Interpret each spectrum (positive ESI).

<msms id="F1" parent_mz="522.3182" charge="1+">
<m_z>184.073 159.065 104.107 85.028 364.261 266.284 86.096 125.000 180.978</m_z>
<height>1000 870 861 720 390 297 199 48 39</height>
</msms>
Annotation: Tentatively the lipid PE O-20:2;O (C25H48NO8P, [M+H]+). Eluted at 6.6 min.

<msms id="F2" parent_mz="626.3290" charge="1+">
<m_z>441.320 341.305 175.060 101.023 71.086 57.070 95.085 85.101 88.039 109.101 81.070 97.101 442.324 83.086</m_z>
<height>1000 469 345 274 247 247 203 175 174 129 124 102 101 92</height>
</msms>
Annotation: Best ion formula, uncertain: C28H53NO12P+. Eluted at 6.9 min.

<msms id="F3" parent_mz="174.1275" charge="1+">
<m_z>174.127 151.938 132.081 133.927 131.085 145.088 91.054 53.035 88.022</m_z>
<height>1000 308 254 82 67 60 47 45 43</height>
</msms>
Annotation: The ion is C12H16N+. This scan alone may not settle the call. Eluted at 6.9 min.

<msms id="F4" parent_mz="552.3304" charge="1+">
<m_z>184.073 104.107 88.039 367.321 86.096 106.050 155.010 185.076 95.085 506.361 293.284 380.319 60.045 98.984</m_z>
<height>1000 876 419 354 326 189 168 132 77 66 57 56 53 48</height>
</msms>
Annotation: Tentatively the lipid LPS 20:1 (C26H50NO9P, [M+H]+). Eluted at 6.8 min.

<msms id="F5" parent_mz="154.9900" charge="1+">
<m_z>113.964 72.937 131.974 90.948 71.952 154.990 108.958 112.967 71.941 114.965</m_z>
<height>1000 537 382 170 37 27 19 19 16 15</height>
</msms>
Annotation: Reads as inorganic or metal-containing ion. Eluted at 6.6 min.

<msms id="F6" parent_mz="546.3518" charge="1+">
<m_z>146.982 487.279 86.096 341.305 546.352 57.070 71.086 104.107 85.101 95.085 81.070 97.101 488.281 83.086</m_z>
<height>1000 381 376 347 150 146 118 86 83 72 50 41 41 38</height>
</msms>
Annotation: Ion C26H54NNaO7P+, likely [M+Na]+ of C26H54NO7P; structure open. Eluted at 6.7 min.

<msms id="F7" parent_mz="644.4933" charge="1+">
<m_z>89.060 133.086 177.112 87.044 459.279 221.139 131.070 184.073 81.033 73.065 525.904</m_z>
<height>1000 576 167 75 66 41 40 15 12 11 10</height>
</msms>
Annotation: Ion C32H70NO11+, likely [M+NH4]+ of C32H66O11; structure open. Class: Organooxygen compounds. Eluted at 6.9 min.
Ranked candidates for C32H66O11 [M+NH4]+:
  37% CCCCCCCCCCCCOCCOCCOCCOCCOCCOCCOCCOCCOCCOCCO
  6% CC(C)CC(C)CC(CC(C)C)OCCOCCOCCOCCOCCOCCOCCOCCOCCOCCO
  4% CCCCCCCCCCC(C)OCCOCCOCCOCCOCCOCCOCCOCCOCCOCCO (in silico)
  53% none of these

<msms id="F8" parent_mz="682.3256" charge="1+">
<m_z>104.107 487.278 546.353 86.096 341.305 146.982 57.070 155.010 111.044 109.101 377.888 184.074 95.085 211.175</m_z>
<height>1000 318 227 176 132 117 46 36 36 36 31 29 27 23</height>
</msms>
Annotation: Fragments with one fitting formula: 104.107 C5H14NO+, 86.096 C5H12N+. Possible markers: 104.107 (choline). Eluted at 6.9 min.

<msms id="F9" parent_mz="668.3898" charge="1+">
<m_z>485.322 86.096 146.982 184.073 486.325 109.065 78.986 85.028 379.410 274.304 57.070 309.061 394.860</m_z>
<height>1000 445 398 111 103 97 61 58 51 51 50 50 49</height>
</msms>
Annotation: Best ion formula, uncertain: C33H60NNaO9P+. Eluted at 6.8 min.

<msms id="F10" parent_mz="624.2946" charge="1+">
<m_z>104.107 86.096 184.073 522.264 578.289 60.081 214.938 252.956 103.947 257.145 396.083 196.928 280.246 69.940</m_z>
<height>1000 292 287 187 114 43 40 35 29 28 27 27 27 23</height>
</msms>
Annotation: Losses from the precursor: CH2O2 to 578.289. Fragments with one fitting formula: 104.107 C5H14NO+, 86.096 C5H12N+. Possible markers: 104.107 (choline). Eluted at 6.9 min.

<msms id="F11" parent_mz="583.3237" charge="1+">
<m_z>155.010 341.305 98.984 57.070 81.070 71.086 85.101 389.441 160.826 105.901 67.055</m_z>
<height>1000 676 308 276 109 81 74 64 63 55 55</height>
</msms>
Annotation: Likely the lipid LPI 18:0 (C27H53O12P, [M+H-H2O]+). Eluted at 6.6 min.

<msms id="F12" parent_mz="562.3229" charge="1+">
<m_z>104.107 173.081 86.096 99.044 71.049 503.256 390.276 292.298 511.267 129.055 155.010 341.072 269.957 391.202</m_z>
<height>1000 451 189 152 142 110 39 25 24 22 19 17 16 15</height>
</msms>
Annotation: Fragments with one fitting formula: 173.081 C8H13O4+, 104.107 C5H14NO+, 99.044 C5H7O2+, 86.096 C5H12N+, 71.049 C4H7O+. Possible markers: 104.107 (choline), 86.096 (leucine or isoleucine immonium). Eluted at 6.9 min.

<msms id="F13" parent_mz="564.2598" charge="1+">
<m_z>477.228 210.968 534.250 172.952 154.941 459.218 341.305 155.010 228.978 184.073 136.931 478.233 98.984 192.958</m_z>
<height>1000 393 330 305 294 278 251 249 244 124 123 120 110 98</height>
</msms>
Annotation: Losses from the precursor: CH2O to 534.250. Eluted at 6.7 min.

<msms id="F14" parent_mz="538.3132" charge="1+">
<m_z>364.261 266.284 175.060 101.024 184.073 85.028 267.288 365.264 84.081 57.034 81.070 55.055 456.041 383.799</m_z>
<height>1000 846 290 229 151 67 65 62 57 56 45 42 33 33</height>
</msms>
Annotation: Tentatively the lipid PE O-20:2;O2 (C25H48NO9P, [M+H]+). Eluted at 6.5 min.

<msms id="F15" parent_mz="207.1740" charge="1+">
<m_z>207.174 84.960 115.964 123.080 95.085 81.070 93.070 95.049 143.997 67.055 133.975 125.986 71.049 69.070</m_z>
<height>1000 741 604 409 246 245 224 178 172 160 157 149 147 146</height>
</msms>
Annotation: The ion is C14H23O+. Eluted at 6.9 min.
Ranked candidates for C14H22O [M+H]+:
  13% tetradeca-3,5,7-trien-2-one, CCCCCCC=CC=CC=CC(C)=O
  87% none of these

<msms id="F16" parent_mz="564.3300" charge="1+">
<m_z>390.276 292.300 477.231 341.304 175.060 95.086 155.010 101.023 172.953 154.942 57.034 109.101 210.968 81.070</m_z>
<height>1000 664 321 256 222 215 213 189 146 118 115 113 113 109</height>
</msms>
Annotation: Best ion formula, uncertain: C27H51NO9P+. This scan alone may not settle the call. Eluted at 6.6 min.

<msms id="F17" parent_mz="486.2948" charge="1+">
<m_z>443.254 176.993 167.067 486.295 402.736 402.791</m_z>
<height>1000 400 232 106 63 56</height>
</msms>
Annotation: Tentatively the lipid LPE O-18:2 (C23H46NO6P, [M+Na]+). Eluted at 6.5 min.

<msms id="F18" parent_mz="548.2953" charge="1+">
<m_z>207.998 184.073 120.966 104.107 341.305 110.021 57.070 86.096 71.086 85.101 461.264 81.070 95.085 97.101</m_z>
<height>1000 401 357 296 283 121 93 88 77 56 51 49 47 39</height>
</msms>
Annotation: Likely the lipid LPS 18:0 (C24H48NO9P, [M+Na]+). Eluted at 6.6 min.

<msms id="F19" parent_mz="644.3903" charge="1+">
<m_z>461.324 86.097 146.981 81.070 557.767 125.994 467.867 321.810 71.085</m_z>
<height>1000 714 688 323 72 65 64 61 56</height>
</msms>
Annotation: Tentatively the lipid PC 23:1;O (C31H60NO9P, [M+Na]+). Eluted at 6.8 min.

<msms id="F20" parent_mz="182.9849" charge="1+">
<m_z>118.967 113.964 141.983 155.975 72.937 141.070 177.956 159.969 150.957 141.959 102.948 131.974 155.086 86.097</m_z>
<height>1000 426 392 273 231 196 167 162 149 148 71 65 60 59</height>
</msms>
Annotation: Reads as inorganic or metal-containing ion. Eluted at 6.7 min.

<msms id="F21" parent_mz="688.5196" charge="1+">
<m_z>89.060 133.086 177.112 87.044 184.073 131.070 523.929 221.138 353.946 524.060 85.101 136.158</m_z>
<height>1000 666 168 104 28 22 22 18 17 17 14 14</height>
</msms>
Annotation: Ion C34H74NO12+, likely [M+NH4]+ of C34H70O12; structure open. Class: Organooxygen compounds. Eluted at 6.9 min.
Ranked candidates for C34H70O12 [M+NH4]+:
  36% CCCCCCCCCCCCOCCOCCOCCOCCOCCOCCOCCOCCOCCOCCOCCO
  4% CCCCCCCCCCC(C)OCCOCCOCCOCCOCCOCCOCCOCCOCCOCCOCCO (in silico)
  60% none of these

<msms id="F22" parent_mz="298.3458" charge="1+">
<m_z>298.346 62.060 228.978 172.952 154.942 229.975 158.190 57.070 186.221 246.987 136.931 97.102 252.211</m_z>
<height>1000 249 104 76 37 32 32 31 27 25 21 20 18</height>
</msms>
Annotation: Best ion formula, uncertain: C20H44N+. This scan alone may not settle the call. Eluted at 6.8 min.

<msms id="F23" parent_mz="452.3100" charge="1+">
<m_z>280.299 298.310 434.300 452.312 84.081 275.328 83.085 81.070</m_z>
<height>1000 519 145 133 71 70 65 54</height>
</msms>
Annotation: Ranked ion formulas (unconfirmed): C24H42N3O5+, score 0.79. Top candidate: [M+H]+ of C24H41N3O5. Losses from the precursor: H2O to 434.300. Fragments with one fitting formula: 84.081 C5H10N+, 83.085 C6H11+, 81.070 C6H9+. Eluted at 6.7 min.

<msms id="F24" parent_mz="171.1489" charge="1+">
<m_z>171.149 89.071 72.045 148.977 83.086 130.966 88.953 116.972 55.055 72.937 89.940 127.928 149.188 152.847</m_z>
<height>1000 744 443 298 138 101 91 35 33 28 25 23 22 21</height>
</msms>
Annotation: Tentatively 3-Cyclohexyl-1,1-dimethylurea, CN(C)C(=O)NC1CCCCC1 (C9H18N2O, [M+H]+). Eluted at 6.9 min.
Ranked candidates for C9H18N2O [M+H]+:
  57% 3-Cyclohexyl-1,1-dimethylurea, CN(C)C(=O)NC1CCCCC1
  43% none of these

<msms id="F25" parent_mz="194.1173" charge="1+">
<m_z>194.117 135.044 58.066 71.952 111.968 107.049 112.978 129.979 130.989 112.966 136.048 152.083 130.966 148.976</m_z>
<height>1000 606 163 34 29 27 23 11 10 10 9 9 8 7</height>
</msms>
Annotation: Tentatively (4-carboxyphenyl)methyl-trimethylazanium, C[N+](C)(C)Cc1ccc(C(=O)O)cc1 (C11H16NO2, [M]+). Eluted at 6.7 min.
Ranked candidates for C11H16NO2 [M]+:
  58% (4-carboxyphenyl)methyl-trimethylazanium, C[N+](C)(C)Cc1ccc(C(=O)O)cc1
  6% (3-carboxyphenyl)methyl-trimethylazanium, C[N+](C)(C)Cc1cccc(C(=O)O)c1
  36% none of these

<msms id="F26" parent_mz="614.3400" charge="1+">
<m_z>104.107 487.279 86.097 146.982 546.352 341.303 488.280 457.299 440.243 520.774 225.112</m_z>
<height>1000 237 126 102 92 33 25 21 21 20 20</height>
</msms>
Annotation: Fragments with one fitting formula: 104.107 C5H14NO+, 86.097 C5H12N+. Possible markers: 104.107 (choline). Eluted at 6.9 min.

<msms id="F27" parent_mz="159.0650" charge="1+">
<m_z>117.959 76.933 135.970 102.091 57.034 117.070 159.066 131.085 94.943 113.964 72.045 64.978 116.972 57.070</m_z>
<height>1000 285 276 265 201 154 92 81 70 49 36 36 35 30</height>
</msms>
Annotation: Best ion formula, uncertain: C7H11O4+. This scan alone may not settle the call. Much of the strong signal is not assigned to this ion. Eluted at 6.7 min.

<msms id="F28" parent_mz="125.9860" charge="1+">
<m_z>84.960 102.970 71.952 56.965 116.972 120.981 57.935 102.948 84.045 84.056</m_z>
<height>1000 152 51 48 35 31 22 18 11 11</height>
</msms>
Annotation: Probably not a sample metabolite as such: calcium adduct ion, CaC3H4NO2+. Eluted at 6.9 min.

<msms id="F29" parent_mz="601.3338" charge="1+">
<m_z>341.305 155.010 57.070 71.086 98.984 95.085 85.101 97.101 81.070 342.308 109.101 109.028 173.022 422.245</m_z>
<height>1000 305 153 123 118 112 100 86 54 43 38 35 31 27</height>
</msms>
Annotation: Likely the lipid LPI 18:0 (C27H53O12P, [M+H]+). Eluted at 6.7 min.

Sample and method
Source: Mus musculus
Instrument: Q Exactive
Preparation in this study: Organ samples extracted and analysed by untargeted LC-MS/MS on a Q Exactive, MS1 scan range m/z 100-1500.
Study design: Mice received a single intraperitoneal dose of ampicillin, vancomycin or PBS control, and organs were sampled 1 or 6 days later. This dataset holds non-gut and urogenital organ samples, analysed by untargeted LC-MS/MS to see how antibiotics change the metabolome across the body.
Sex: female
Material: brain
Dataset: ABX 3D Mouse Plates 22-28
Tags: 3DMouse
